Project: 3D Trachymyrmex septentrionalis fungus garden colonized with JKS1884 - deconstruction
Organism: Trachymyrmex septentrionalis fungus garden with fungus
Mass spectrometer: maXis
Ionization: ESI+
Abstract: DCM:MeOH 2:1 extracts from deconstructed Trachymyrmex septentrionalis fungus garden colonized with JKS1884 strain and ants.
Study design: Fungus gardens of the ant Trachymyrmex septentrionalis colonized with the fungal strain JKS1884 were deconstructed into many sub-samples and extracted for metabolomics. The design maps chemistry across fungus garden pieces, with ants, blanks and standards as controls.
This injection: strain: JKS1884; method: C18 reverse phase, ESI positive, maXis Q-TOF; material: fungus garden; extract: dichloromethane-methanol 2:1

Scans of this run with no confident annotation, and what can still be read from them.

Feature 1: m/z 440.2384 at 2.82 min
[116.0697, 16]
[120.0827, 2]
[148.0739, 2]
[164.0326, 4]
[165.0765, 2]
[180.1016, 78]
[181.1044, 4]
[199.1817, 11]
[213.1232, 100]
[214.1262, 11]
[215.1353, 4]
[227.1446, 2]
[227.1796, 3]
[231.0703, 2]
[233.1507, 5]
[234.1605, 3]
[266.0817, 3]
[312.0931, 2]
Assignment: Ion formula probably C21H34N3O7+.
Peaks:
m/z 116.0697 C5H10NO2+
m/z 180.1016 C10H14NO2+
m/z 213.1232 C10H17N2O3+

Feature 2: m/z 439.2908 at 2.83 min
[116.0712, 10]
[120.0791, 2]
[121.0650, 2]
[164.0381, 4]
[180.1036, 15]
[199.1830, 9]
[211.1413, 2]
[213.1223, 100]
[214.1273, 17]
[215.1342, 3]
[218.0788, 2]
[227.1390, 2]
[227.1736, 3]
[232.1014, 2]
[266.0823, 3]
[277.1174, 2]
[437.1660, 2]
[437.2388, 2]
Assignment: [M+H]+ of C22H38N4O5; a weak lead is CCC(C)C(N)C(=O)NC(CC(C)C)C(=O)N1CCCC1C(=O)N1CCCC1C(=O)O or something close to it. Class: Polypeptides.
Peaks:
m/z 213.1223 C10H17N2O3+
Possible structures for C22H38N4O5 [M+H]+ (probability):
0.15 CCC(C)C(N)C(=O)NC(CC(C)C)C(=O)N1CCCC1C(=O)N1CCCC1C(=O)O
0.06 CCC(C)C(NC(=O)C(N)CC(C)C)C(=O)N1CCCC1C(=O)N1CCCC1C(=O)O (in silico)
0.05 CC(C)CC(N)C(=O)NC(CC(C)C)C(=O)N1CCCC1C(=O)N1CCCC1C(=O)O (in silico)
0.04 CCC(C)C(N)C(=O)NC(C(=O)N1CCCC1C(=O)N1CCCC1C(=O)O)C(C)CC (in silico)
0.70 something else

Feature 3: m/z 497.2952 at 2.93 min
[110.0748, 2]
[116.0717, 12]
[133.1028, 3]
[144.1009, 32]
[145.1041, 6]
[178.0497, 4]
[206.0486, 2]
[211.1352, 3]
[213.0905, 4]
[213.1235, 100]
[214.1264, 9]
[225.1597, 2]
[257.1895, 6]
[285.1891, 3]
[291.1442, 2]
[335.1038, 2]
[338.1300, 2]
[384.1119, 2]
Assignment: Ion formula probably C24H41N4O7+. Class: Polypeptides.
Peaks:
m/z 144.1009 C7H14NO2+
m/z 213.1235 C10H17N2O3+
m/z 257.1895 C18H25O+

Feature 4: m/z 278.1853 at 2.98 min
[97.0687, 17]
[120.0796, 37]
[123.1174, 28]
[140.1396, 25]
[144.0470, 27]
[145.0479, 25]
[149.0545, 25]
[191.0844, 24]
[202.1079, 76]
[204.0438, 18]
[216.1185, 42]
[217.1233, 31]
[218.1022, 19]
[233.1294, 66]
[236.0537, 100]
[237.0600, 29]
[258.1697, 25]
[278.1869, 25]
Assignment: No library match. No confident formula. Low-mass fragments fit 120.0796 C8H10N+. Often a marker: 120.0796 (phenylalanine immonium); isomers are possible.

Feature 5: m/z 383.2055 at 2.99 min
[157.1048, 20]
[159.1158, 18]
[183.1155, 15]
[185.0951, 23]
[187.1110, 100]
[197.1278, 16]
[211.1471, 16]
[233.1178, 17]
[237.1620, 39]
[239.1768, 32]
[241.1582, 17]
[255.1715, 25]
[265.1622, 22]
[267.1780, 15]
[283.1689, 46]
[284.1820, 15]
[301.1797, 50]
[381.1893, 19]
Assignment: Ion C20H31O7+, likely [M+H]+ of C20H30O7; structure open. This scan alone may not settle the call.
Peaks:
m/z 159.1158 C12H15+
m/z 183.1155 C14H15+
m/z 185.0951 C13H13O+
m/z 187.1110 C13H15O+
m/z 237.1620 C18H21+
m/z 241.1582 C17H21O+
m/z 265.1622 C12H25O6+
m/z 267.1780 C12H27O6+
m/z 283.1689 C19H23O2+
m/z 301.1797 C19H25O3+ (loss of CH6O4)
Possible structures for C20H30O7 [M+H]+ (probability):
0.22 T2 Triol, CC1=CC2OC3C(O)C(O)C(C)(C2(CO)CC1OC(=O)CC(C)C)C31CO1
0.03 COC(=O)C(C)C1CC2C(C)C(=O)CC2C(C)(OC(C)=O)CC1OC(C)=O
0.75 something else

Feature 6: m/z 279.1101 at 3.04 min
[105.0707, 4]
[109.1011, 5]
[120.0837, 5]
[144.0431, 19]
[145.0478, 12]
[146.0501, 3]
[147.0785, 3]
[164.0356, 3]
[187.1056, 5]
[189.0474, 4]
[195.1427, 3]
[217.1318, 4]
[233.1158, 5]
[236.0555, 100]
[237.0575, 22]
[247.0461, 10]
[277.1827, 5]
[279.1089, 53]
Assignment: Ion C15H16N2NaO2+, likely [M+Na]+ of C15H16N2O2; structure open. This scan alone may not settle the call.
Peaks:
m/z 109.1011 C8H13+
m/z 144.0431 C9H6NO+
m/z 236.0555 C12H9N2NaO2+•
m/z 279.1089 C15H16N2NaO2+ (precursor)
Possible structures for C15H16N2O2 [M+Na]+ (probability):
0.15 Quinolactacin B, CC(C)C1N=C(O)c2c1n(C)c1ccccc1c2=O
0.85 something else

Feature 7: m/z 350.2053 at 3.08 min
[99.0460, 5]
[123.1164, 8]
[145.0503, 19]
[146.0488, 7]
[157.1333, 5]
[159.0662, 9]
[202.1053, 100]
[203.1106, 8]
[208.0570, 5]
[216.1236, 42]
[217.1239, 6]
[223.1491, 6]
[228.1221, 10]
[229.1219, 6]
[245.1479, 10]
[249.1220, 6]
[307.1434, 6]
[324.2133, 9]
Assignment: Ion formula probably C18H28N3O4+. This scan alone may not settle the call. Much of the strong signal is not assigned to this ion.

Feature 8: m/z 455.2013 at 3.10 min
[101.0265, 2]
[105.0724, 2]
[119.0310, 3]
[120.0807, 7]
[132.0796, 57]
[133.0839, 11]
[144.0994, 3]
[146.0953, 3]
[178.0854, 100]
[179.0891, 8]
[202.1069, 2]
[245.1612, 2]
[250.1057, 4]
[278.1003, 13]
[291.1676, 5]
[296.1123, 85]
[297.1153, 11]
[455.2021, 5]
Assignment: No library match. No confident formula. Low-mass fragments fit 132.0796 C9H10N+, 120.0807 C8H10N+.
